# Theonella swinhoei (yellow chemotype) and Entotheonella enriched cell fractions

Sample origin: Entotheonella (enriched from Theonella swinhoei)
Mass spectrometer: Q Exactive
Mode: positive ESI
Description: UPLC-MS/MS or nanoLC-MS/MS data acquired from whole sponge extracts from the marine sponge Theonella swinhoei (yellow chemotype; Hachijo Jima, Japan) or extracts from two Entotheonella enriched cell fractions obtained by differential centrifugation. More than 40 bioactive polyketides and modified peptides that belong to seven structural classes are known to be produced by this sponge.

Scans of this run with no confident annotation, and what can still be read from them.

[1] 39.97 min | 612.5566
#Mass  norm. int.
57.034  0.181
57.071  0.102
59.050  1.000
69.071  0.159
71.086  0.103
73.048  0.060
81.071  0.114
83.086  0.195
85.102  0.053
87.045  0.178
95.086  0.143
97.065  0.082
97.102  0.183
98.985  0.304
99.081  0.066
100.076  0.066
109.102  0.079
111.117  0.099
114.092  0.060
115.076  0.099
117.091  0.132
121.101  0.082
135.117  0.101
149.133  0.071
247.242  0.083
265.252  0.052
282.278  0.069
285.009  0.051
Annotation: Small ions: 149.133 C11H17+, 135.117 C10H15+, 121.101 C9H13+, 117.091 C6H13O2+, 115.076 C6H11O2+, 114.092 C6H12NO+, 111.117 C8H15+, 109.102 C8H13+, 100.076 C5H10NO+, 99.081 C6H11O+, 97.102 C7H13+, 97.065 C6H9O+, 95.086 C7H11+, 87.045 C4H7O2+, 85.102 C6H13+, 83.086 C6H11+, 81.071 C6H9+, 71.086 C5H11+, 69.071 C5H9+, 59.050 C3H7O+, 57.071 C4H9+, 57.034 C3H5O+. No confident formula. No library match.

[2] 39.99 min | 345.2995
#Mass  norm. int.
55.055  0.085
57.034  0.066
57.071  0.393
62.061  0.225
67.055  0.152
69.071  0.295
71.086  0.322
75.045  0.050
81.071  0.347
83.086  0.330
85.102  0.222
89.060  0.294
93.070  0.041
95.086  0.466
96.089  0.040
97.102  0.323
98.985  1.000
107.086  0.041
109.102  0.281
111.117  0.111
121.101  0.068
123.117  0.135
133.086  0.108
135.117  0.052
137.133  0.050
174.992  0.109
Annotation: Small ions: 137.133 C10H17+, 135.117 C10H15+, 123.117 C9H15+, 121.101 C9H13+, 111.117 C8H15+, 109.102 C8H13+, 97.102 C7H13+, 95.086 C7H11+, 89.060 C4H9O2+, 85.102 C6H13+, 83.086 C6H11+, 81.071 C6H9+, 75.045 C3H7O2+, 71.086 C5H11+, 69.071 C5H9+, 67.055 C5H7+, 62.061 C2H8NO+, 57.034 C3H5O+. Commonly read as 89.060 (polyethylene glycol unit), though other structures fit. No confident formula. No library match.

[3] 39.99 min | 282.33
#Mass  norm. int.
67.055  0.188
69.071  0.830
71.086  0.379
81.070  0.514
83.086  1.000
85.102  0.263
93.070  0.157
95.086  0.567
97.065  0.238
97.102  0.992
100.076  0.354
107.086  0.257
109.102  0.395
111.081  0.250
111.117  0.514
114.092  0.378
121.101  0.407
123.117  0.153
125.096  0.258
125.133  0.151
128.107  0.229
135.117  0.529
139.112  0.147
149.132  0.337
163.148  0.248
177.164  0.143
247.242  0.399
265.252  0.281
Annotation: Small ions: 81.070 C6H9+, 71.086 C5H11+, 69.071 C5H9+, 67.055 C5H7+. No confident formula. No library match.

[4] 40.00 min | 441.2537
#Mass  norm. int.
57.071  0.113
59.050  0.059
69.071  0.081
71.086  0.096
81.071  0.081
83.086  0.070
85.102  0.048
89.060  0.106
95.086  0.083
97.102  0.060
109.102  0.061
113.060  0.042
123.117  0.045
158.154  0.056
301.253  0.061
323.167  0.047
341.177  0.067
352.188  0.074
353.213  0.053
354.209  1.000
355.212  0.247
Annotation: Small ions: 109.102 C8H13+, 97.102 C7H13+, 95.086 C7H11+, 89.060 C4H9O2+, 83.086 C6H11+, 81.071 C6H9+, 71.086 C5H11+, 69.071 C5H9+, 59.050 C3H7O+, 57.071 C4H9+. No confident formula. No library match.

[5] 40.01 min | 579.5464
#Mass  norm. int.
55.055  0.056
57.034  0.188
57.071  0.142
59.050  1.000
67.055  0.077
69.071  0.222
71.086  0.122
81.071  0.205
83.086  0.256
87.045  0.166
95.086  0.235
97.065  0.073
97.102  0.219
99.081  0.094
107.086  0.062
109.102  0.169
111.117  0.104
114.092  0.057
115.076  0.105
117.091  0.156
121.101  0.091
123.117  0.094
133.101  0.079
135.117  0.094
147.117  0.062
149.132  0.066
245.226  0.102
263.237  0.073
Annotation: Small ions: 135.117 C10H15+, 123.117 C9H15+, 121.101 C9H13+, 117.091 C6H13O2+, 115.076 C6H11O2+, 114.092 C6H12NO+, 111.117 C8H15+, 109.102 C8H13+, 107.086 C8H11+, 99.081 C6H11O+, 97.102 C7H13+, 97.065 C6H9O+, 95.086 C7H11+, 87.045 C4H7O2+, 83.086 C6H11+, 81.071 C6H9+, 71.086 C5H11+, 69.071 C5H9+, 67.055 C5H7+, 59.050 C3H7O+, 57.034 C3H5O+, 55.055 C4H7+. No confident formula. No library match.

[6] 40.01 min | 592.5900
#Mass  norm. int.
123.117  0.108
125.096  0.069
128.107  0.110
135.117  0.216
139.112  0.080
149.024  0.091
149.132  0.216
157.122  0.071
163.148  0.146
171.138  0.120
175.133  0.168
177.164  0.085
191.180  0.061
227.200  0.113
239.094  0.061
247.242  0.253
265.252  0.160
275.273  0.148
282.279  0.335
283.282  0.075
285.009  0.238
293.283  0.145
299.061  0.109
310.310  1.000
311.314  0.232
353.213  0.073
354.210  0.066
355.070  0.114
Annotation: Small ions: 135.117 C10H15+, 125.096 C8H13O+, 123.117 C9H15+. No confident formula. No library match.

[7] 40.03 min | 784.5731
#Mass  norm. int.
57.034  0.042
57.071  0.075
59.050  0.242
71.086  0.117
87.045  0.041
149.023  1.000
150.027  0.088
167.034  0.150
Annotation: Small ions: 71.086 C5H11+, 59.050 C3H7O+, 57.071 C4H9+. No confident formula. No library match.

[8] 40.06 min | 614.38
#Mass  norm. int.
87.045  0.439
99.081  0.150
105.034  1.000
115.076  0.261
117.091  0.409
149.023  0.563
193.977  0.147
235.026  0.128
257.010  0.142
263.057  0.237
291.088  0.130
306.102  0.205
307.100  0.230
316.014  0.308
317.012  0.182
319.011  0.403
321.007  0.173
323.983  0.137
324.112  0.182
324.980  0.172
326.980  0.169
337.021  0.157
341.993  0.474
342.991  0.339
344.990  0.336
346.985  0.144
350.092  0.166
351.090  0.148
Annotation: Small ions: 117.091 C6H13O2+, 115.076 C6H11O2+, 99.081 C6H11O+, 87.045 C4H7O2+. No confident formula. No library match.

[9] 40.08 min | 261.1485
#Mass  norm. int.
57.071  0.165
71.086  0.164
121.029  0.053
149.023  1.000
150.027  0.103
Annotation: Small ions: 71.086 C5H11+. No confident formula. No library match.

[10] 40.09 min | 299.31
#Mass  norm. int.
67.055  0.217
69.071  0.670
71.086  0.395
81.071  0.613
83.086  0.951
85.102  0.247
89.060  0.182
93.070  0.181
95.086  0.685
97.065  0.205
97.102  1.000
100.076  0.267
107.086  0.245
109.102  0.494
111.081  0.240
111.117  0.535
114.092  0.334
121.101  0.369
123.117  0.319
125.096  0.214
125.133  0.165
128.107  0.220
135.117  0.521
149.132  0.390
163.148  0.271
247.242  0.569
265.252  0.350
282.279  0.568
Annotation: Small ions: 97.102 C7H13+, 97.065 C6H9O+, 95.086 C7H11+, 93.070 C7H9+, 89.060 C4H9O2+, 85.102 C6H13+, 83.086 C6H11+, 81.071 C6H9+, 71.086 C5H11+, 69.071 C5H9+, 67.055 C5H7+. Commonly read as 89.060 (polyethylene glycol unit), though other structures fit. No confident formula. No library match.

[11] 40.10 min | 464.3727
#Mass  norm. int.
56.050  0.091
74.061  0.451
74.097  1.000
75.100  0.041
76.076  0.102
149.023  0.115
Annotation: Small ions: 76.076 C3H10NO+, 74.097 C4H12N+, 74.061 C3H8NO+. No confident formula. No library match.

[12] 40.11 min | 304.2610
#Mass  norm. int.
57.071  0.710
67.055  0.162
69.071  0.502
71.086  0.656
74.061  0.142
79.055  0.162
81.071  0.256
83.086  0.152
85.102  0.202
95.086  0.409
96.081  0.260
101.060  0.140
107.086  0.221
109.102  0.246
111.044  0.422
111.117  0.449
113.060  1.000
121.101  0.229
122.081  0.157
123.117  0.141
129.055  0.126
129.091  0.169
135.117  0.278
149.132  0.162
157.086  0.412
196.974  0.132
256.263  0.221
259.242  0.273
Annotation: Small ions: 123.117 C9H15+, 122.081 C4H12NO3+, 111.117 C8H15+, 109.102 C8H13+, 101.060 C5H9O2+, 96.081 C6H10N+, 95.086 C7H11+, 85.102 C6H13+, 83.086 C6H11+, 81.071 C6H9+, 79.055 C6H7+, 74.061 C3H8NO+, 71.086 C5H11+, 69.071 C5H9+, 67.055 C5H7+. No confident formula. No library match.

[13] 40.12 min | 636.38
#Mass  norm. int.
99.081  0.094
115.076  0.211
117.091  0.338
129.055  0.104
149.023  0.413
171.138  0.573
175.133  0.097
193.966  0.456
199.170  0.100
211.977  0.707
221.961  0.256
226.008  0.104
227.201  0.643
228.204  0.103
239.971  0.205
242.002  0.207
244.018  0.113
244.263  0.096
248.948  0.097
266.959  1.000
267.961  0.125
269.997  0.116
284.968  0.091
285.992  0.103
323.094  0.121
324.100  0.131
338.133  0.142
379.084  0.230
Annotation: Small ions: 129.055 C6H9O3+, 117.091 C6H13O2+, 115.076 C6H11O2+, 99.081 C6H11O+. No confident formula. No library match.

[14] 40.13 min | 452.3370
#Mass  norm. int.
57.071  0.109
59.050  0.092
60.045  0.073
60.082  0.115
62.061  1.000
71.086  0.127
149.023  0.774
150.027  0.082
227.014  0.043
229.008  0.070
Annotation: Small ions: 71.086 C5H11+, 62.061 C2H8NO+, 60.082 C3H10N+, 60.045 C2H6NO+, 59.050 C3H7O+. No confident formula. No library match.

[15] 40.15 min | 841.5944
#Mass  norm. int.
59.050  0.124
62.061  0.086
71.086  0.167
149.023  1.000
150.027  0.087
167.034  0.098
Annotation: Small ions: 71.086 C5H11+, 62.061 C2H8NO+, 59.050 C3H7O+. No confident formula. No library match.
